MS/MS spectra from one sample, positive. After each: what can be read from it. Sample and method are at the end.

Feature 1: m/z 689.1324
287.0543 93 C15H11O6+
288.0598 14
309.0371 100
310.0434 14
317.0843 4
359.0946 11
361.0252 11
379.0288 7
403.0809 10
495.0977 3
525.1403 3
547.0781 4
603.1349 28 C28H27O15+ (CH3NaO3 lost)
604.1318 10
619.0988 6
620.0975 4
645.1461 21
646.1460 8
647.1438 4
667.1540 3
671.1239 5
689.1328 80 precursor
Interpretation: [M+Na]+ of C29H30O18; a weak lead is Luteolin 7-O-(2-apiosyl-6-malonyl)-glucoside, O=C(O)CC(=O)OCC1OC(Oc2cc(O)c3c(=O)cc(-c4ccc(O)c(O)c4)oc3c2)C(OC2OCC(O)(CO)C2O)C(O)C1O or something close to it. Likely class: Flavonoids. Confidence 0.52. Retention time: 243 s.
Structure candidates for C29H30O18 [M+Na]+, most likely first: 0.21 Luteolin 7-O-(2-apiosyl-6-malonyl)-glucoside, O=C(O)CC(=O)OCC1OC(Oc2cc(O)c3c(=O)cc(-c4ccc(O)c(O)c4)oc3c2)C(OC2OCC(O)(CO)C2O)C(O)C1O; 0.79 not listed

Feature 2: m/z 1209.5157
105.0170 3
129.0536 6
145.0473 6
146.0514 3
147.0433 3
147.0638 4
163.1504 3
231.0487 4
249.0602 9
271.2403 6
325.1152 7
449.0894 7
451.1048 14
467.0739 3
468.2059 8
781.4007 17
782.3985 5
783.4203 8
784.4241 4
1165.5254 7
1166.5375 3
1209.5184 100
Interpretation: Precursor loses CO2 to 1165.5254. Low-mass fragments fit 105.0170 C3H5O4+. Retention time: 291 s.

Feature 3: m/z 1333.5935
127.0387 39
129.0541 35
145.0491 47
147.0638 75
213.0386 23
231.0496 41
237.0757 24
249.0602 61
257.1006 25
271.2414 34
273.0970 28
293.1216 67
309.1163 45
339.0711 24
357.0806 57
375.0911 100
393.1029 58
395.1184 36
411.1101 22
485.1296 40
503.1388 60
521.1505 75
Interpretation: No annotation. Retention time: 291 s.

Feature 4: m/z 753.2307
85.0286 14 C4H5O2+
87.0074 4 C3H3O3+
97.0276 6 C5H5O2+
105.0179 44 C3H5O4+
109.0265 9
127.0383 57 C6H7O3+
145.0488 100 C6H9O4+
146.0526 5
147.0277 5 C5H7O5+
159.0289 9 C6H7O5+
163.0594 15 C6H11O5+
189.0380 10 C7H9O6+
213.0395 12 C9H9O6+
231.0494 66 C9H11O7+
232.0527 6
249.0598 74 C9H13O8+
250.0638 7
271.0804 4 C12H15O7+
325.1143 4
375.0931 5
393.1021 10 C15H21O12+
411.1124 7 C15H23O13+
Interpretation: Ion C27H45O24+, likely [M+H]+ of C27H44O24; structure open. Likely class: Organooxygen compounds. Confidence 0.85. Retention time: 293 s.

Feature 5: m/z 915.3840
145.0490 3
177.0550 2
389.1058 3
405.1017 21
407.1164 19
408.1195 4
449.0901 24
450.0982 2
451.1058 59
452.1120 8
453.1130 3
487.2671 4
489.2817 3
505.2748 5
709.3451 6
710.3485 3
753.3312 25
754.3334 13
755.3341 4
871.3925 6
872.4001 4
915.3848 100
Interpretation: Precursor loses CO2 to 871.3925, C6H10O5 to 753.3312. Retention time: 307 s.

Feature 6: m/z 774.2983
85.0281 7 C4H5O2+
145.0273 6 C9H5O2+
147.1149 7
177.0540 100 C10H9O3+
219.0155 10
261.0251 18 C12H7NO6+•
271.2373 6
279.0374 66 C12H9NO7+•
280.0398 7
305.1000 24 C16H17O6+
321.0490 44
322.0522 7
335.0671 10
389.0406 42
407.0452 10
467.0742 10
485.1629 6 C22H29O12+
489.2495 8
523.1137 7
583.1459 12 C29H27O13+
601.1465 16
685.1702 8
Interpretation: Ion formula probably C38H48NO16+. Confidence 0.69. Retention time: 311 s.

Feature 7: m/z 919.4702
137.0583 3
177.0538 100 C10H9O3+
178.0575 8
231.0636 3
247.0607 2
271.2410 4
305.1010 45 C16H17O6+
306.1055 9
323.1118 46 C16H19O7+
324.1159 9
469.1682 4
Interpretation: Ion formula probably C46H72NaO17+. Another ion of the same compound would help confirm this. Confidence 0.57. Retention time: 318 s.

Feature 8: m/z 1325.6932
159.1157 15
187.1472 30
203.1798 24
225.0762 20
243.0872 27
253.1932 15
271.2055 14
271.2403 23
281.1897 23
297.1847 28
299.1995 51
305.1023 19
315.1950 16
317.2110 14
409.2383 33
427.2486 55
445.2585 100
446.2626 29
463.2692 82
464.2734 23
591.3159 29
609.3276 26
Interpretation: Low-mass fragments fit 159.1157 C12H15+. Retention time: 320 s.

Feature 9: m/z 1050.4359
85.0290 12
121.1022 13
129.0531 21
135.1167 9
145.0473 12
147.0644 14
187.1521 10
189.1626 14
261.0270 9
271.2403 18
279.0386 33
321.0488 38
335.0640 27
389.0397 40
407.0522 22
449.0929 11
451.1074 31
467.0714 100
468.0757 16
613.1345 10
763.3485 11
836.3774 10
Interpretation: Low-mass fragments fit 135.1167 C10H15+, 85.0290 C4H5O2+. Retention time: 321 s.

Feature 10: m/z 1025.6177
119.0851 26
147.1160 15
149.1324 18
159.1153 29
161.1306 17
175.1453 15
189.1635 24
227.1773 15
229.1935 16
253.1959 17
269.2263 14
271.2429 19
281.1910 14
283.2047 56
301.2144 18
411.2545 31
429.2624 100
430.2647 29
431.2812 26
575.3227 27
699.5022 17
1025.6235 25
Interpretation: Low-mass fragments fit 149.1324 C11H17+, 147.1160 C11H15+, 119.0851 C9H11+. Retention time: 327 s.

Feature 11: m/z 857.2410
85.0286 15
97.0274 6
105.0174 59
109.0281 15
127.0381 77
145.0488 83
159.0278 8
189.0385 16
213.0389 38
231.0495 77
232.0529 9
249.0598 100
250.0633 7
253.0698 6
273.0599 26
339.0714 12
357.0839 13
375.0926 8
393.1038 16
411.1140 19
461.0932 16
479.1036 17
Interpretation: Low-mass fragments fit 105.0174 C3H5O4+, 85.0286 C4H5O2+. Retention time: 328 s.

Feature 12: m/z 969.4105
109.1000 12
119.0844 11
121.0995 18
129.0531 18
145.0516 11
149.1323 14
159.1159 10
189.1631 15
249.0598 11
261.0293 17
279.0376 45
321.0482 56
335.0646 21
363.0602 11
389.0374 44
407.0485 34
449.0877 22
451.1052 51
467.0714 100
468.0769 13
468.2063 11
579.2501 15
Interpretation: Low-mass fragments fit 159.1159 C12H15+, 149.1323 C11H17+, 119.0844 C9H11+. Retention time: 329 s.

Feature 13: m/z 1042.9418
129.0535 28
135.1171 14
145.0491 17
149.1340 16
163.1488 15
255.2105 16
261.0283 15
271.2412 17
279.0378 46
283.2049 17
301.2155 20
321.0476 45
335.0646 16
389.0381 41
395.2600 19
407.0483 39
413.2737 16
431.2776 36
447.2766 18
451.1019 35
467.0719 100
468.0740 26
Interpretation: Low-mass fragments fit 135.1171 C10H15+. Retention time: 332 s.

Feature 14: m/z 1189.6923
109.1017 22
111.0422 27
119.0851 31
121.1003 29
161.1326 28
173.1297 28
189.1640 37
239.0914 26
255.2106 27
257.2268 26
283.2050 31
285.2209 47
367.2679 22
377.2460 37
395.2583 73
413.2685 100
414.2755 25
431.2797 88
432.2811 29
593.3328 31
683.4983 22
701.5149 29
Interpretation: Low-mass fragments fit 161.1326 C12H17+, 121.1003 C9H13+, 119.0851 C9H11+, 109.1017 C8H13+. Retention time: 333 s.

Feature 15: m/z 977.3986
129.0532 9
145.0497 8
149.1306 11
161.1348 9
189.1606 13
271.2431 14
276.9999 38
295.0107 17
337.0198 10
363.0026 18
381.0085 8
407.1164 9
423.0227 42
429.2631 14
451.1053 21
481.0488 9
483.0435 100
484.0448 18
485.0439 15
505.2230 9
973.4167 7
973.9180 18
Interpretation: No annotation. Retention time: 336 s.

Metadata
Source given for the study: food metagenome
MS platform: maXis
Extract: ethanol
Material: food and beverage
Method: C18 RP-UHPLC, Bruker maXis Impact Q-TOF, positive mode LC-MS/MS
Data set: Global Foodomics dataset 3500
MassIVE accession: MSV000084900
